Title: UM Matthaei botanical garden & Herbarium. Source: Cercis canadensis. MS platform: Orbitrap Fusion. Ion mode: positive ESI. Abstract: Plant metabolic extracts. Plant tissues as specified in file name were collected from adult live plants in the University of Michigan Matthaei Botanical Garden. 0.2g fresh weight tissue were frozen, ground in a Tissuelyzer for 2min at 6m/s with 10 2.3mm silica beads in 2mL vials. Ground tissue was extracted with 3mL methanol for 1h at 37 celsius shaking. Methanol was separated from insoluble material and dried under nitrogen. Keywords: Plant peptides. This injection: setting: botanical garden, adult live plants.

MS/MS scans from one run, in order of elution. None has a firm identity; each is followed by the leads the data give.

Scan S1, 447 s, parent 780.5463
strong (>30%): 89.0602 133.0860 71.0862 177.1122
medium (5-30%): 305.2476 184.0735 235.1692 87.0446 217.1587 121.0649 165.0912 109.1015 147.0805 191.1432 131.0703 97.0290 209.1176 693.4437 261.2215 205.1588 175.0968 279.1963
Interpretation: [M+NH4]+ of C40H74O13; best candidate, uncertain: CCC(C)(C)c1ccc(OCCOCCOCCOCCOCCOCCOCCOCCOCCOCCOCCOCCO)c(C(C)(C)CC)c1. Class: Benzene and substituted derivatives.
Chance of each structure for C40H74O13 [M+NH4]+: CCC(C)(C)c1ccc(OCCOCCOCCOCCOCCOCCOCCOCCOCCOCCOCCOCCO)c(C(C)(C)CC)c1 (66%); other (34%)
Peak assignments: 693.4437 = C35H65O13+; 279.1963 = C17H27O3+; 261.2215 = C18H29O+; 235.1692 = C15H23O2+; 217.1587 = C15H21O+; 209.1176 = C12H17O3+; 205.1588 = C14H21O+; 191.1432 = C13H19O+; 184.0735 = C9H12O4+•; 177.1122 = C8H17O4+; 175.0968 = C8H15O4+; 165.0912 = C10H13O2+; 147.0805 = C10H11O+; 133.0860 = C6H13O3+; 131.0703 = C6H11O3+; 121.0649 = C8H9O+; 109.1015 = C8H13+; 97.0290 = C5H5O2+; 89.0602 = C4H9O2+; 87.0446 = C4H7O2+; 71.0862 = C5H11+

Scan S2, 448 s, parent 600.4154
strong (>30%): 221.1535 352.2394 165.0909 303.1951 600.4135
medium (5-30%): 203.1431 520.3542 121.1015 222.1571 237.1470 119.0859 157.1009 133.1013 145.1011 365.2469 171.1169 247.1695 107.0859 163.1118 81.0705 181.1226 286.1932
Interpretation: Small ions: 133.1013 C10H13+, 121.1015 C9H13+, 119.0859 C9H11+, 107.0859 C8H11+, 81.0705 C6H9+. No confident formula. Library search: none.

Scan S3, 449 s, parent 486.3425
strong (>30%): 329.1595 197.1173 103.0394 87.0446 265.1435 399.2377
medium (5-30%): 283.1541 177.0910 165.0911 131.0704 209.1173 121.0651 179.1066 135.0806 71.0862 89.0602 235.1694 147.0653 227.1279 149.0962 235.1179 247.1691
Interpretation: C26H48NO7+; most likely C26H44O7 as [M+NH4]+. No structure assigned.
Peak assignments: 283.1541 = C15H23O5+; 265.1435 = C15H21O4+; 235.1694 = C15H23O2+; 235.1179 = C10H19O6+; 227.1279 = C12H19O4+; 209.1173 = C12H17O3+; 197.1173 = C11H17O3+; 179.1066 = C11H15O2+; 177.0910 = C11H13O2+; 165.0911 = C10H13O2+; 149.0962 = C10H13O+; 147.0653 = C6H11O4+; 135.0806 = C9H11O+; 131.0704 = C6H11O3+; 121.0651 = C8H9O+; 103.0394 = C4H7O3+; 87.0446 = C4H7O2+; 71.0862 = C5H11+

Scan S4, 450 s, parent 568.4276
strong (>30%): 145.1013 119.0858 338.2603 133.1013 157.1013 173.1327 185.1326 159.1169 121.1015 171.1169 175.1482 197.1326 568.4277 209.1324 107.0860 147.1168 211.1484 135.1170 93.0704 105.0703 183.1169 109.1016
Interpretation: Small ions: 173.1327 C13H17+, 145.1013 C11H13+, 135.1170 C10H15+, 133.1013 C10H13+, 121.1015 C9H13+, 119.0858 C9H11+, 109.1016 C8H13+, 107.0860 C8H11+, 105.0703 C8H9+, 93.0704 C7H9+. No confident formula. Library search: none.

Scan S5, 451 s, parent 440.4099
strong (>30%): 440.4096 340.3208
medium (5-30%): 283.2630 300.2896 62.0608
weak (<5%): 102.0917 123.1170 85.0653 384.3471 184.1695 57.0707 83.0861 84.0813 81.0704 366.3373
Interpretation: C27H54NO3+; most likely C27H53NO3 as [M+H]+. No structure assigned.

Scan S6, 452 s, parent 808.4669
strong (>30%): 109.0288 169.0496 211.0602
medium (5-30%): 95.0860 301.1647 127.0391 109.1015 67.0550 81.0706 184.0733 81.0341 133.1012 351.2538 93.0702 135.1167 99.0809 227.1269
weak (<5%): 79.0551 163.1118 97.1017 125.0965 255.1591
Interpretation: Small ions: 133.1012 C10H13+, 127.0391 C6H7O3+, 109.1015 C8H13+, 109.0288 C6H5O2+, 99.0809 C6H11O+, 95.0860 C7H11+, 93.0702 C7H9+, 81.0706 C6H9+, 81.0341 C5H5O+. No confident formula. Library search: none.

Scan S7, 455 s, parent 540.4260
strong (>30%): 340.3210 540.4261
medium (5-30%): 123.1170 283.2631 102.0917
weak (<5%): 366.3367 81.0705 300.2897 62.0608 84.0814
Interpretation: Composition C31H58NO6+; not identified further.

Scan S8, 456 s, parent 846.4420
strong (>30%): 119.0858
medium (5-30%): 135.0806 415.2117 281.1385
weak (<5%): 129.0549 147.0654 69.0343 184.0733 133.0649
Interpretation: Small ions: 135.0806 C9H11O+, 119.0858 C9H11+. No confident formula. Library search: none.

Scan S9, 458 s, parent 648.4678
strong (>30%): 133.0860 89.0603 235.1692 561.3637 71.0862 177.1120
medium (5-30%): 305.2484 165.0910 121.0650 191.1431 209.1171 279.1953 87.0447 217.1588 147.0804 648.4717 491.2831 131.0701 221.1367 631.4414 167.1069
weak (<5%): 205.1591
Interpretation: Likely CCC(C)(C)c1ccc(OCCOCCOCCOCCOCCOCCOCCOCCOCCO)c(C(C)(C)CC)c1 (C34H62O10, [M+NH4]+). Class: Benzene and substituted derivatives.
Chance of each structure for C34H62O10 [M+NH4]+: CCC(C)(C)c1ccc(OCCOCCOCCOCCOCCOCCOCCOCCOCCO)c(C(C)(C)CC)c1 (70%); other (30%)
Peak assignments: 648.4717 = precursor; 561.3637 = C29H53O10+; 305.2484 = C20H33O2+ (piece *CCOCCOc1ccc(C(C)(C)CC)cc1C(C)(C)CC); 235.1692 = C15H23O2+; 217.1588 = C15H21O+; 209.1171 = C12H17O3+; 205.1591 = C14H21O+; 191.1431 = C13H19O+; 167.1069 = C10H15O2+; 165.0910 = C10H13O2+; 147.0804 = C10H11O+; 131.0701 = C6H11O3+; 121.0650 = C8H9O+; 87.0447 = C4H7O2+; 71.0862 = C5H11+ (piece *C(C)(C)CC)

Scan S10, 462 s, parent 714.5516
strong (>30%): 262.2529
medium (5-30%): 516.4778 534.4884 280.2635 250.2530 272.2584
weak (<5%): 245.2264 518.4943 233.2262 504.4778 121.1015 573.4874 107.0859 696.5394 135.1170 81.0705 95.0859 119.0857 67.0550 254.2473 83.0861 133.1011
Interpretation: Tentatively the lipid HexCer 34:2;O3 (C40H75NO9, [M+H]+).
Peak assignments: 534.4884 = C34H64NO3+; 518.4943 = C34H64NO2+; 516.4778 = C34H62NO2+; 504.4778 = C33H62NO2+; 272.2584 = C16H34NO2+; 262.2529 = C18H32N+; 250.2530 = C17H32N+; 245.2264 = C18H29+

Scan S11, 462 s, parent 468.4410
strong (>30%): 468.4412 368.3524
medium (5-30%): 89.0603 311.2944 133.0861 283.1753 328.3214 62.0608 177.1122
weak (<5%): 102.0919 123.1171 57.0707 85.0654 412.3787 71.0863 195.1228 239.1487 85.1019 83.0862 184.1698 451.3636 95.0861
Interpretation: Composition C29H58NO3+; not identified further.

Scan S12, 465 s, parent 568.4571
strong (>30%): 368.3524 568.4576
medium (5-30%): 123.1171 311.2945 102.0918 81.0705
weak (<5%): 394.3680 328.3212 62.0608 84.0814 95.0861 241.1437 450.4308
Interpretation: Composition C33H62NO6+; not identified further.

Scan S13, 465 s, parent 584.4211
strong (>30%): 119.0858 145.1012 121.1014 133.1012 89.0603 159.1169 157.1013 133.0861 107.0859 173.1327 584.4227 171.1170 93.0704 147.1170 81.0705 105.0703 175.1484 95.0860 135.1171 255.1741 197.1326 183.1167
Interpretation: Small ions: 173.1327 C13H17+, 171.1170 C13H15+, 147.1170 C11H15+, 145.1012 C11H13+, 135.1171 C10H15+, 133.1012 C10H13+, 133.0861 C6H13O3+, 121.1014 C9H13+, 119.0858 C9H11+, 107.0859 C8H11+, 105.0703 C8H9+, 95.0860 C7H11+, 93.0704 C7H9+, 89.0603 C4H9O2+, 81.0705 C6H9+. No confident formula. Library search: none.

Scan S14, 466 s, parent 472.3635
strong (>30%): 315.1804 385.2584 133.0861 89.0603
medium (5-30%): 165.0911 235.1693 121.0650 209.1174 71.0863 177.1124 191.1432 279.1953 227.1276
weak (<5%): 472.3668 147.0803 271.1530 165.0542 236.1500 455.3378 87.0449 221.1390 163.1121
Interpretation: Tentative composition C26H50NO6+.
Peak assignments: 472.3668 = precursor; 315.1804 = C16H27O6+; 235.1693 = C15H23O2+; 227.1276 = C12H19O4+; 209.1174 = C12H17O3+; 191.1432 = C13H19O+; 165.0911 = C10H13O2+; 121.0650 = C8H9O+; 71.0863 = C5H11+

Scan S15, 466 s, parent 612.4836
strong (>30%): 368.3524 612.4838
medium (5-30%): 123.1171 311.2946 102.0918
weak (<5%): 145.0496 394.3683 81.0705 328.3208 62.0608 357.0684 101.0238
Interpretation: Tentative composition C35H66NO7+.

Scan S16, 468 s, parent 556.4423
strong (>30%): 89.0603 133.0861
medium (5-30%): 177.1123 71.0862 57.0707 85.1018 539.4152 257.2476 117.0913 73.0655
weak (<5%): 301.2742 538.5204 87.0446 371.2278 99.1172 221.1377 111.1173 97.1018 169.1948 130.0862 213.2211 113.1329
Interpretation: [M+NH4]+ of C28H58O9; a weak lead is Octaethylene glycol monododecyl ether, CCCCCCCCCCCCOCCOCCOCCOCCOCCOCCOCCOCCO or something close to it.
Chance of each structure for C28H58O9 [M+NH4]+: Octaethylene glycol monododecyl ether, CCCCCCCCCCCCOCCOCCOCCOCCOCCOCCOCCOCCO (57%); other (43%)
Peak assignments: 371.2278 = C16H35O9+; 301.2742 = C18H37O3+; 257.2476 = C16H33O2+; 177.1123 = C8H17O4+; 133.0861 = C6H13O3+; 117.0913 = C6H13O2+; 99.1172 = C7H15+; 89.0603 = C4H9O2+; 87.0446 = C4H7O2+; 85.1018 = C6H13+; 73.0655 = C4H9O+; 71.0862 = C5H11+; 57.0707 = C4H9+

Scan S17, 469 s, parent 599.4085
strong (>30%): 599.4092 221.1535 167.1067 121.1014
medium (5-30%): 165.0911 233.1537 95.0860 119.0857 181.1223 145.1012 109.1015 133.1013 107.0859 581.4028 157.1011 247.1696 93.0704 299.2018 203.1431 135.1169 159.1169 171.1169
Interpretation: Tentative composition C40H55O4+.
Peak assignments: 599.4092 = precursor; 581.4028 = C40H53O3+; 299.2018 = C20H27O2+; 247.1696 = C16H23O2+; 233.1537 = C15H21O2+; 221.1535 = C14H21O2+; 203.1431 = C14H19O+; 181.1223 = C11H17O2+; 171.1169 = C13H15+; 167.1067 = C10H15O2+; 165.0911 = C10H13O2+; 159.1169 = C12H15+; 157.1011 = C12H13+; 145.1012 = C11H13+; 135.1169 = C10H15+; 133.1013 = C10H13+; 121.1014 = C9H13+; 119.0857 = C9H11+; 109.1015 = C8H13+; 107.0859 = C8H11+; 95.0860 = C7H11+; 93.0704 = C7H9+

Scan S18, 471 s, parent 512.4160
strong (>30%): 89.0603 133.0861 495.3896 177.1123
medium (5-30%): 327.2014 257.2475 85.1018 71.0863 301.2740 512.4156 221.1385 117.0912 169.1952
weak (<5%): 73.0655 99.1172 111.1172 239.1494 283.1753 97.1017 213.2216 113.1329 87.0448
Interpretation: [M+NH4]+ of C26H54O8; a weak lead is Dodecylheptaglycol, CCCCCCCCCCCCOCCOCCOCCOCCOCCOCCOCCO or something close to it.
Chance of each structure for C26H54O8 [M+NH4]+: Dodecylheptaglycol, CCCCCCCCCCCCOCCOCCOCCOCCOCCOCCOCCO (70%); other (30%)
Peak assignments: 512.4156 = precursor; 495.3896 = C26H55O8+; 283.1753 = C12H27O7+; 257.2475 = C16H33O2+; 239.1494 = C10H23O6+; 221.1385 = C10H21O5+; 177.1123 = C8H17O4+; 169.1952 = C12H25+; 133.0861 = C6H13O3+; 117.0912 = C6H13O2+; 111.1172 = C8H15+; 99.1172 = C7H15+; 97.1017 = C7H13+; 89.0603 = C4H9O2+; 85.1018 = C6H13+; 73.0655 = C4H9O+; 71.0863 = C5H11+

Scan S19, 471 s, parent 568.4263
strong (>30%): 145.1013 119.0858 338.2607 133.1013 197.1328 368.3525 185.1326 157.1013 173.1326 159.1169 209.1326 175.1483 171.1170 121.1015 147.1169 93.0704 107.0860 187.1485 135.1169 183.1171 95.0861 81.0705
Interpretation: Small ions: 173.1326 C13H17+, 171.1170 C13H15+, 159.1169 C12H15+, 157.1013 C12H13+, 147.1169 C11H15+, 145.1013 C11H13+, 135.1169 C10H15+, 133.1013 C10H13+, 121.1015 C9H13+, 119.0858 C9H11+, 107.0860 C8H11+, 95.0861 C7H11+, 93.0704 C7H9+, 81.0705 C6H9+. Formula candidates: C38H54N3O+ 0.28. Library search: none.

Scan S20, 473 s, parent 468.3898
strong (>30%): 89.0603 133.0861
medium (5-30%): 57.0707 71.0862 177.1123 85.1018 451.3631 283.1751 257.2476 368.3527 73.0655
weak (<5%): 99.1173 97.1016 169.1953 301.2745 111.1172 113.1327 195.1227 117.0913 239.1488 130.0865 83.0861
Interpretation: [M+NH4]+ of C24H50O7; a weak lead is Hexaethylene glycol monododecyl ether, CCCCCCCCCCCCOCCOCCOCCOCCOCCOCCO or something close to it.
Chance of each structure for C24H50O7 [M+NH4]+: Hexaethylene glycol monododecyl ether, CCCCCCCCCCCCOCCOCCOCCOCCOCCOCCO (57%); other (43%)
Peak assignments: 368.3527 = C23H46NO2+; 257.2476 = C16H33O2+; 99.1173 = C7H15+; 97.1016 = C7H13+; 85.1018 = C6H13+; 73.0655 = C4H9O+; 71.0862 = C5H11+; 57.0707 = C4H9+

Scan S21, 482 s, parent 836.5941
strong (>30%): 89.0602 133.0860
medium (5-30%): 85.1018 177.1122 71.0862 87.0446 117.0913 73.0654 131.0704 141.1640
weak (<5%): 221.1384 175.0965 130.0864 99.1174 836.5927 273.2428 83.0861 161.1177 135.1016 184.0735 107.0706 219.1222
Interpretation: [M+NH4]+ of C40H82O16; a weak lead is CCCCCCCCCCOCCOCCOCCOCCOCCOCCOCCOCCOCCOCCOCCOCCOCCOCCOCCO or something close to it. Class: Organooxygen compounds.
Chance of each structure for C40H82O16 [M+NH4]+: CCCCCCCCCCOCCOCCOCCOCCOCCOCCOCCOCCOCCOCCOCCOCCOCCOCCOCCO (43%); other (57%)
Peak assignments: 836.5927 = precursor; 221.1384 = C10H21O5+; 177.1122 = C8H17O4+; 141.1640 = C10H21+; 133.0860 = C6H13O3+; 131.0704 = C6H11O3+; 117.0913 = C6H13O2+; 89.0602 = C4H9O2+; 87.0446 = C4H7O2+; 85.1018 = C6H13+; 73.0654 = C4H9O+; 71.0862 = C5H11+

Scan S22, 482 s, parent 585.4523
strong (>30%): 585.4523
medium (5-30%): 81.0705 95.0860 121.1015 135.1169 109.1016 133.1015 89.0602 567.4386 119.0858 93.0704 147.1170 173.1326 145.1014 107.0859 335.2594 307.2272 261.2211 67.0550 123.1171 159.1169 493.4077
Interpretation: Tentative composition C37H61O5+.
Peak assignments: 585.4523 = precursor; 335.2594 = C21H35O3+; 307.2272 = C19H31O3+; 173.1326 = C13H17+; 159.1169 = C12H15+; 147.1170 = C11H15+; 145.1014 = C11H13+; 135.1169 = C10H15+; 133.1015 = C10H13+; 123.1171 = C9H15+; 121.1015 = C9H13+; 119.0858 = C9H11+; 109.1016 = C8H13+; 107.0859 = C8H11+; 95.0860 = C7H11+; 93.0704 = C7H9+; 81.0705 = C6H9+; 67.0550 = C5H7+
